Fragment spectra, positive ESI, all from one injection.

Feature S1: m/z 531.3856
531.3874  10000 [C27H56NaO8+ (precursor)]
119.0855  2117 [C9H11+]
133.0639  457 [C9H9O+]
397.1999  389
411.1810  343
472.2910  225
263.1276  225
307.1172  202
235.1462  135
473.2643  88
243.1015  78
Interpretation: Ion C27H56NaO8+, likely [M+Na]+ of C27H56O8; structure open. Likely class: Organooxygen compounds. Another ion of the same compound would help confirm this. RT 2.0 min.

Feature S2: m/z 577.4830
577.4816  10000 [C36H65O5+ (precursor)]
559.4686  1116 [C36H63O4+]
541.4626  469 [C36H61O3+]
165.1274  324 [C11H17O+]
88.1118  220
147.1154  188
211.1347  176
429.3655  171
521.3417  151
560.4672  104
245.2384  104
59.0647  103
263.2354  98 [C18H31O+]
279.2245  92
393.3199  87
391.3601  87
95.0904  86
119.0853  84 [C9H11+]
Interpretation: Ion C36H65O5+, likely [M+H]+ of C36H64O5; structure open. RT 2.0 min.

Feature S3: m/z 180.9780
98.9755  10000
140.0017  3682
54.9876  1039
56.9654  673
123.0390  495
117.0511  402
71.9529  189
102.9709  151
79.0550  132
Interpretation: Reads as inorganic or metal-containing ion. RT 3.4 min.

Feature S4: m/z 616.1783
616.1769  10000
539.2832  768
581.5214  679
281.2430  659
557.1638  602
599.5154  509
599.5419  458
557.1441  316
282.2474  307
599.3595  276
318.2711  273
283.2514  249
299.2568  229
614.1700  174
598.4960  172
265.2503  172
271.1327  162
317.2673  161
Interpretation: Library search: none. No confident formula. RT 3.2 min.

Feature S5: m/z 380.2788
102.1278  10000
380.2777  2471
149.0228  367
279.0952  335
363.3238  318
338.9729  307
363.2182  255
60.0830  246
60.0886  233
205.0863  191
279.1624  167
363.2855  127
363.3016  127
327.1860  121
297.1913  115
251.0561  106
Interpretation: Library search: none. Formula candidates: C22H38NO4+, score 0.60. Top candidate: [M+H]+ of C22H37NO4. Fragments with one fitting formula: 102.1278 C6H16N+. RT 3.4 min.

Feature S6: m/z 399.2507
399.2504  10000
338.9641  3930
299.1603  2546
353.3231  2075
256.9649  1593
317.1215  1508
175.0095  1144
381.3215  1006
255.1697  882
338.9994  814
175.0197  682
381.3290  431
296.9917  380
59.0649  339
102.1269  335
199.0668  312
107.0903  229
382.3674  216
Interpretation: Ion formula probably C18H40O7P+. RT 3.7 min.

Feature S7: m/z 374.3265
357.3012  10000
339.2903  7627 [C21H39O3+]
265.2530  5864 [C18H33O+]
374.3289  4180 [C21H44NO4+ (precursor)]
247.2394  2659
121.1000  1029 [C9H13+]
135.1174  861 [C10H15+]
283.2598  636
69.0716  443
283.2713  426
67.0542  417 [C5H7+]
93.0700  398
83.0839  376
81.0719  374
151.1501  357
149.1324  331
95.0837  283
163.1494  273
Interpretation: Composition C21H44NO4+; not identified further. Another ion of the same compound would help confirm this. RT 2.9 min.

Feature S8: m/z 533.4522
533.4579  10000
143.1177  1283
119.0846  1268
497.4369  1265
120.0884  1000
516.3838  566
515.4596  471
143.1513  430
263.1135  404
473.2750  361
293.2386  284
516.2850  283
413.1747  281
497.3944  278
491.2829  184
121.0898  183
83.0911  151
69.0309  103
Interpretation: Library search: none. No confident formula. Fragments with one fitting formula: 143.1177 C7H15N2O+, 119.0846 C9H11+. RT 3.4 min.

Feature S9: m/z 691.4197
413.2658  10000
691.4169  3755 [C40H60NaO8+ (precursor)]
301.1401  3013 [C16H22NaO4+]
Interpretation: Ion formula probably C40H60NaO8+. This scan alone may not settle the call. RT 3.8 min.

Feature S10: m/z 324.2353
324.2364  10000 [C19H34NOS+ (precursor)]
112.0753  2101 [C6H10NO+]
146.0630  1908 [C6H12NOS+]
123.1160  594 [C9H15+]
69.0719  378
289.2161  242
179.1749  173
83.0863  154 [C6H11+]
242.2421  121
307.2355  102
279.1584  65
109.1032  54
84.0818  53
186.0991  53
Interpretation: Ion formula probably C19H34NOS+. RT 3.5 min.

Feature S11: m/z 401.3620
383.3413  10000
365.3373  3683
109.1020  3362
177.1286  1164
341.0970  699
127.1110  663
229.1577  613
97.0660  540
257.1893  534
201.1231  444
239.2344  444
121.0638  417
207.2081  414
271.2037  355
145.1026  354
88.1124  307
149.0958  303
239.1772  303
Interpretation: Ion formula probably C24H49O4+. This scan alone may not settle the call. RT 3.7 min.

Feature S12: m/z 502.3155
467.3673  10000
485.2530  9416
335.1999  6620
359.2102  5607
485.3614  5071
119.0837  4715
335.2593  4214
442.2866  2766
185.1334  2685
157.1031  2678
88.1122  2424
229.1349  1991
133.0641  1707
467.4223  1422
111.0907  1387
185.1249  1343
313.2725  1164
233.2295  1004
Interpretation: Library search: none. No confident formula. Fragments with one fitting formula: 111.0907 C6H11N2+, 88.1122 C5H14N+. RT 3.5 min.

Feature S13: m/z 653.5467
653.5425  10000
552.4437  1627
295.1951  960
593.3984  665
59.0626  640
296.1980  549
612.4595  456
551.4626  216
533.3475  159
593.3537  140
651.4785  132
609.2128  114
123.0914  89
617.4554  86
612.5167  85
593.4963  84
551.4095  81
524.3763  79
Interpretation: Composition C38H73N2O6+; not identified further. Another ion of the same compound would help confirm this. RT 2.2 min.

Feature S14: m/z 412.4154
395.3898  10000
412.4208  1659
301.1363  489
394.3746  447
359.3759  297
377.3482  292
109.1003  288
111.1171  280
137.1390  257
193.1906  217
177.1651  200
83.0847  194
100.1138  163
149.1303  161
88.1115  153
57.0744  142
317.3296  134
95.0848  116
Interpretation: Ion formula probably C26H54NO2+. Another ion of the same compound would help confirm this. RT 3.8 min.

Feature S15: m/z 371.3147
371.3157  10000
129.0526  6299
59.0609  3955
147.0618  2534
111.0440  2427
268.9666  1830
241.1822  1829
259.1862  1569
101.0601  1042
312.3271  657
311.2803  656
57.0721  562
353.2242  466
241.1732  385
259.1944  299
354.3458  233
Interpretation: Composition C22H43O4+; not identified further. This scan alone may not settle the call. RT 4.0 min.

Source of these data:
Run type: pooled QC
Method: reversed-phase LC-MS QTOF positive mode
Project: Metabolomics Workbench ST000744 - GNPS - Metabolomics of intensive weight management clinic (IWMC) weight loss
